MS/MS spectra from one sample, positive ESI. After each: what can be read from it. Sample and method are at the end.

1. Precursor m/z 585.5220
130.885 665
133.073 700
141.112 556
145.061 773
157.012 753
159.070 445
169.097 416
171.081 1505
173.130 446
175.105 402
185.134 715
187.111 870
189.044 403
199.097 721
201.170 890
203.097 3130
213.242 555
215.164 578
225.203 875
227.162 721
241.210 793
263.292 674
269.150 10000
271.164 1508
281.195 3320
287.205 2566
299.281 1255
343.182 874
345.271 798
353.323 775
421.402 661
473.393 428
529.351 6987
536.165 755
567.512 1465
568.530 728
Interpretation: Best ion formula, uncertain: C39H69O3+. This scan alone may not settle the call. Some main peaks are unassigned, so the spectrum may be mixed. Retention 48.0 min.

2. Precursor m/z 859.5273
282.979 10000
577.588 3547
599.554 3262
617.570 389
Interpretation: Best ion formula, uncertain: C43H81NaO13P+. This scan alone may not settle the call. Retention 48.1 min.

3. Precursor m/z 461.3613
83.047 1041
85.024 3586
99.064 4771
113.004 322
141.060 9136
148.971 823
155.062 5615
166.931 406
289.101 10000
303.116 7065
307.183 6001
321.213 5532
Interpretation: The ion is C29H49O4+. This scan alone may not settle the call. Some main peaks are unassigned, so the spectrum may be mixed. Retention 48.1 min.

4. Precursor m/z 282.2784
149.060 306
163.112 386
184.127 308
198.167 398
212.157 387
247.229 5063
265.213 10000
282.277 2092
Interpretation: Best ion formula, uncertain: C18H36NO+. Some main peaks are unassigned, so the spectrum may be mixed. Retention 48.2 min.

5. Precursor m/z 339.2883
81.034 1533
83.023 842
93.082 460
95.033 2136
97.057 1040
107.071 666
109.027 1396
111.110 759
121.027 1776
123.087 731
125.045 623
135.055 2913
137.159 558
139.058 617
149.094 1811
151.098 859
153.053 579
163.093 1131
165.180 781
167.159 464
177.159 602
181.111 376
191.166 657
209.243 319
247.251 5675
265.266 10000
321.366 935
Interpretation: The ion is C21H39O3+. This scan alone may not settle the call. Retention 48.2 min.

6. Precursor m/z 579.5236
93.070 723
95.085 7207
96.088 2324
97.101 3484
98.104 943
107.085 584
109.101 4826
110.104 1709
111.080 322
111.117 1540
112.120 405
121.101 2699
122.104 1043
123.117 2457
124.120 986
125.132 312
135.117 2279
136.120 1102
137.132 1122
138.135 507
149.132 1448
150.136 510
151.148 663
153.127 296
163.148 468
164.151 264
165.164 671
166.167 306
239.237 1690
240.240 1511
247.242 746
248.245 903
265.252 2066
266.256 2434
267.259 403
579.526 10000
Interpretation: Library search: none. Tentative formulas, best first: C39H67N2O+ 0.32. By mass alone: 165.164 C12H21+, 163.148 C12H19+, 151.148 C11H19+, 149.132 C11H17+, 137.132 C10H17+, 135.117 C10H15+, 123.117 C9H15+, 121.101 C9H13+, 111.117 C8H15+, 109.101 C8H13+, 107.085 C8H11+, 97.101 C7H13+, 95.085 C7H11+, 93.070 C7H9+. Retention 48.2 min.

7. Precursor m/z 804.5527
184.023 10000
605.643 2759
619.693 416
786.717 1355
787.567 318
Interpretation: A weak lead: PC 38:7, C46H78NO8P, [M+H]+. This scan alone may not settle the call. Retention 48.3 min.
Annotated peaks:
m/z 184.023 C7H6NO5+

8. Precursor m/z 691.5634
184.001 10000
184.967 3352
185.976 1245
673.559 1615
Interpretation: Likely inorganic or metal-containing ion. This scan alone may not settle the call. Retention 48.3 min.

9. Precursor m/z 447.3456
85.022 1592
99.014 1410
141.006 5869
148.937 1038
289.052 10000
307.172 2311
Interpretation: Best ion formula, uncertain: C28H47O4+. This scan alone may not settle the call. Some main peaks are unassigned, so the spectrum may be mixed. Retention 48.4 min.

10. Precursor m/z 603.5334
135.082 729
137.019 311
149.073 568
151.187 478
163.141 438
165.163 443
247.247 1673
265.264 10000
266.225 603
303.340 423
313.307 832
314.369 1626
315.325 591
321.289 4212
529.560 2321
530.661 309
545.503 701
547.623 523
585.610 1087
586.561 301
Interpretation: Best ion formula, uncertain: C39H71O4+. Retention 48.6 min.

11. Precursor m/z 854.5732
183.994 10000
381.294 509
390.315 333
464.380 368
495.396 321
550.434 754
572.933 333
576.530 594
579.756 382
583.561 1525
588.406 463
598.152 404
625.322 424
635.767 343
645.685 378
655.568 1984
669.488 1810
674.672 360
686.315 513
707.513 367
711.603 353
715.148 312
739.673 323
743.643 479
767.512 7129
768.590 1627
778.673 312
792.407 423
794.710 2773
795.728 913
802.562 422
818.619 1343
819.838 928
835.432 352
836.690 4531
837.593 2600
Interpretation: Best ion formula, uncertain: C43H85NO13P+. This scan alone may not settle the call. Retention 48.7 min.

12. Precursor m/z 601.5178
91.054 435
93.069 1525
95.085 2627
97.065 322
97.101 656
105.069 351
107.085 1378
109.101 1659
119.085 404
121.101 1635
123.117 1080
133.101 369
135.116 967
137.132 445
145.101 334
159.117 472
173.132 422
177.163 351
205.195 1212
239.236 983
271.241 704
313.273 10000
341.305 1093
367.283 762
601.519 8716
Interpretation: Best ion formula, uncertain: C39H69O4+. Retention 48.7 min.
Annotated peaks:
m/z 601.519 C39H69O4+ (precursor)
m/z 367.283 C22H39O4+
m/z 341.305 C21H41O3+
m/z 313.273 C19H37O3+
m/z 271.241 C20H31+
m/z 239.236 C16H31O+
m/z 205.195 C15H25+
m/z 173.132 C13H17+
m/z 159.117 C12H15+
m/z 137.132 C10H17+
m/z 135.116 C10H15+
m/z 123.117 C9H15+
m/z 121.101 C9H13+
m/z 119.085 C9H11+
m/z 109.101 C8H13+
m/z 107.085 C8H11+
m/z 97.101 C7H13+
m/z 95.085 C7H11+
m/z 93.069 C7H9+
m/z 91.054 C7H7+

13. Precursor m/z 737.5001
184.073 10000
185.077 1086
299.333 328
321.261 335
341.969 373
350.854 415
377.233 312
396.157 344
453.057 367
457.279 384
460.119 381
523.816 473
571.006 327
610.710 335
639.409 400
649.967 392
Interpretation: Best ion formula, uncertain: C44H70N2O5P+. This ion alone may not settle the call. Retention 48.8 min.
Annotated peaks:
m/z 184.073 C5H15NO4P+

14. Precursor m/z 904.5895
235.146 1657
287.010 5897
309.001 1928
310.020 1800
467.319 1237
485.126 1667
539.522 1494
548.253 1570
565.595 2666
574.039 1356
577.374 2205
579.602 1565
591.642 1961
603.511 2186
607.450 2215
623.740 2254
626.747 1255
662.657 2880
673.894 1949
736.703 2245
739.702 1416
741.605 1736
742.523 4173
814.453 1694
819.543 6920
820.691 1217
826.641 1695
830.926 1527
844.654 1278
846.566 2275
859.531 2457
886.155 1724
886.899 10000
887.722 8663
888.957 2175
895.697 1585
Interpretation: Best ion formula, uncertain: C47H87NO13P+. Retention 48.9 min.

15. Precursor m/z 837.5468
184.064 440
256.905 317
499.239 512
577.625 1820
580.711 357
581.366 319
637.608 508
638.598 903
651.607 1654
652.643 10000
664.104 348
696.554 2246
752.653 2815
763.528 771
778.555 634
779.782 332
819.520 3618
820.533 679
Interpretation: Best ion formula, uncertain: C43H82O13P+. This ion alone may not settle the call. Some main peaks are unassigned, so the spectrum may be mixed. Retention 48.9 min.

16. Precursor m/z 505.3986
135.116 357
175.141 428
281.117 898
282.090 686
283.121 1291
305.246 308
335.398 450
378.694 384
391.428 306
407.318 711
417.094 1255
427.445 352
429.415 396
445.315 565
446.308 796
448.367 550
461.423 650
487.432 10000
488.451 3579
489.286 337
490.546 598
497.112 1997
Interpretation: Likely siloxane background ion. This scan alone may not settle the call. Retention 49.0 min.

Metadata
Species: Homo sapiens
Instrument: LTQ Orbitrap Velos
Preparation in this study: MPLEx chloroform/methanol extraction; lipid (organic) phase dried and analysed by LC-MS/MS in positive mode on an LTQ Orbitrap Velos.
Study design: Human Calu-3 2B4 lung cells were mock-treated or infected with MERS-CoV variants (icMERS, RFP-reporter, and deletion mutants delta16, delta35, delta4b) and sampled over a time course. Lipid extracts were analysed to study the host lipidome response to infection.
Treatment: MERS-CoV delta4b mutant infection
Method: lipidomics, positive mode
Time: 3 hours
Material: Calu-3 2B4 cells
Study: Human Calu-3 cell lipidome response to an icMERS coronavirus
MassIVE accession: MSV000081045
